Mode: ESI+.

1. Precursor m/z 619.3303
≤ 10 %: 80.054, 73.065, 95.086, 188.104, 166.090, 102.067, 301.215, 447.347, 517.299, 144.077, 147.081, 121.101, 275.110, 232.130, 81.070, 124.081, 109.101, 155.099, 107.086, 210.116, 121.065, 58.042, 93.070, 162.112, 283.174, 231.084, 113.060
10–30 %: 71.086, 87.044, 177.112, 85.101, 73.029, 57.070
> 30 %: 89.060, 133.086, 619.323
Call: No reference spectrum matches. Tentative formulas, best first: C30H51O13+ (89% of fragment height). Fragments with one fitting formula: 144.077 C5H10N3O2+, 121.101 C9H13+, 95.086 C7H11+, 89.060 C4H9O2+, 87.044 C4H7O2+, 85.101 C6H13+, 73.065 C4H9O+, 73.029 C3H5O2+, 71.086 C5H11+, 57.070 C4H9+. Commonly read as 89.060 (polyethylene glycol unit), though other structures fit. Retention 6.0 min.

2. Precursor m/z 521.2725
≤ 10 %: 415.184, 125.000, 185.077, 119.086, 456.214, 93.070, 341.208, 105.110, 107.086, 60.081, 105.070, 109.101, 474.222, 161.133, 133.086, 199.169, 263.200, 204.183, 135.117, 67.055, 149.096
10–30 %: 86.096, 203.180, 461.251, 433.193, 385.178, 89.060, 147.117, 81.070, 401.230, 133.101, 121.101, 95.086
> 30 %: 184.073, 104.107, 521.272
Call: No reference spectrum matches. Formula: undetermined. Precursor loses C2H4O2 to 461.251. Fragments with one fitting formula: 161.133 C12H17+, 149.096 C10H13O+, 147.117 C11H15+, 135.117 C10H15+, 121.101 C9H13+, 119.086 C9H11+, 109.101 C8H13+, 107.086 C8H11+, 105.070 C8H9+, 104.107 C5H14NO+, 95.086 C7H11+, 93.070 C7H9+, 89.060 C4H9O2+, 86.096 C5H12N+, 81.070 C6H9+, 67.055 C5H7+, 60.081 C3H10N+. Commonly read as 104.107 (choline), though other structures fit. Retention 6.0 min.

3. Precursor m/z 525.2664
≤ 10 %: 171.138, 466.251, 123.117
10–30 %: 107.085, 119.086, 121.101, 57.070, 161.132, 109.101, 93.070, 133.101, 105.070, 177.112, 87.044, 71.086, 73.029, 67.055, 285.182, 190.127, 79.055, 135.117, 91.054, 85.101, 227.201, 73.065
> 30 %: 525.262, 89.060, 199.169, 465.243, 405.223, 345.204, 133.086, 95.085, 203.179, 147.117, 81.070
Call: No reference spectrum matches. Tentative formulas, best first: C22H41N2O12+ (94% of fragment height). Precursor loses C6H12O6 to 345.204. Fragments with one fitting formula: 171.138 C10H19O2+, 161.132 C12H17+, 147.117 C11H15+, 135.117 C10H15+, 123.117 C9H15+, 121.101 C9H13+, 119.086 C9H11+, 109.101 C8H13+, 107.085 C8H11+, 105.070 C8H9+, 95.085 C7H11+, 93.070 C7H9+, 91.054 C7H7+, 89.060 C4H9O2+, 87.044 C4H7O2+, 85.101 C6H13+, 81.070 C6H9+, 79.055 C6H7+, 73.065 C4H9O+, 73.029 C3H5O2+, 71.086 C5H11+, 67.055 C5H7+, 57.070 C4H9+. Commonly read as 89.060 (polyethylene glycol unit), though other structures fit. Retention 6.0 min.

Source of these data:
Organism or sample type: Homo sapiens
MS platform: Q Exactive
Study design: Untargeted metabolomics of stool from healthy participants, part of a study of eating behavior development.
Clinical group: healthy
Material: stool
Method: C18 RP-UHPLC, Q Exactive, positive mode
Extract: ethanol-water (9:1)
Project: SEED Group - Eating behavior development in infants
Tags: Metabolomics
